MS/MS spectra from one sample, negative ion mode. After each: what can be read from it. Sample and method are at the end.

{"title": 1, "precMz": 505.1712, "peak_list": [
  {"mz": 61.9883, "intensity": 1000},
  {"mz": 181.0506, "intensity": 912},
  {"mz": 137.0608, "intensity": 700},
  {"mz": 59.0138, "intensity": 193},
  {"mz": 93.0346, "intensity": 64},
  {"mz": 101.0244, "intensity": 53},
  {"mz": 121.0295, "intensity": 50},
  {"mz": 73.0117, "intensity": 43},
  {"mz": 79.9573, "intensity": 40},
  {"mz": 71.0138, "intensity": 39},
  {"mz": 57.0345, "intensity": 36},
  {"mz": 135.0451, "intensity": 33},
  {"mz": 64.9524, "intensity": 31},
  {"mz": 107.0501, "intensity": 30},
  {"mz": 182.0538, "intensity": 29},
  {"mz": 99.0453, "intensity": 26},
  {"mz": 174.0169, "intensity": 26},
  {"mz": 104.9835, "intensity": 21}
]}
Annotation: Ion formula probably C25H29O11-. Collision energy 27.5.
Assigned peaks: 181.0506 = C9H9O4-; 137.0608 = C8H9O2-; 121.0295 = C7H5O2-; 101.0244 = C4H5O3-; 93.0346 = C6H5O-; 59.0138 = C2H3O2-

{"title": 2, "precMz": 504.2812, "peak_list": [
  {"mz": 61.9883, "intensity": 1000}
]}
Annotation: Tentative formulas, best first: C24H42NO10-, score 0.84. Collision energy 27.5.

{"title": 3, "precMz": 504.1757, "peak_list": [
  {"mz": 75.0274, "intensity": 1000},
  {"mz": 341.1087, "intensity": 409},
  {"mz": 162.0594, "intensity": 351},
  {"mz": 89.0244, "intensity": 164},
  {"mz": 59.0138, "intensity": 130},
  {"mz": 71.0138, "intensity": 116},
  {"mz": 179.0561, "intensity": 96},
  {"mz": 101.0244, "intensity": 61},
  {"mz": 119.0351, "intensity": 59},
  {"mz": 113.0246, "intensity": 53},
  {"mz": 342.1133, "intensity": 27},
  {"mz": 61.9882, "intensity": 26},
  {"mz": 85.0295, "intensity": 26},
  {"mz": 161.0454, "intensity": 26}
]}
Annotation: By mass alone: 119.0351 C4H7O4-, 113.0246 C5H5O3-, 101.0244 C4H5O3-, 89.0244 C3H5O3-, 71.0138 C3H3O2-, 59.0138 C2H3O2-. Commonly read as 89.0244 (lactate), though other structures fit. Tentative formulas, best first: C18H34NO13S-, score 0.36. Collision energy 27.5.

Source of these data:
Source given for the study: Allium macrostemon
Instrument: Q Exactive
Title: Reference metabolome of Allium macrostemon, several tissues, redundant spectra removed
